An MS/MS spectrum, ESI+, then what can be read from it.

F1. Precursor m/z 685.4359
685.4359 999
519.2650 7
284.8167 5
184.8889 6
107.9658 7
Reads as siloxane background ion. This scan alone may not settle the call. Eluted at 7.4 min.

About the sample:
Source: Bifidobacterium longum subsp. infantis
MS platform: impact HD
Preparation in this study: Anaerobic culture in diluted BHI, 48 h; extraction with 50% methanol-water; UltiMate 3000 UPLC, Kinetex C18 column (50x2.1 mm, 1.7 um), Bruker Maxis Impact Q-TOF, ESI positive mode.
This injection: material: bacterial culture; treatment: no compound mix (control); time: 48 h; setting: anaerobic; strain: ATCC 15697; medium: diluted BHI; extract: methanol-water (1:1)
Data set: Human Gut Bacteria Pilot Biotransformation 48h
MassIVE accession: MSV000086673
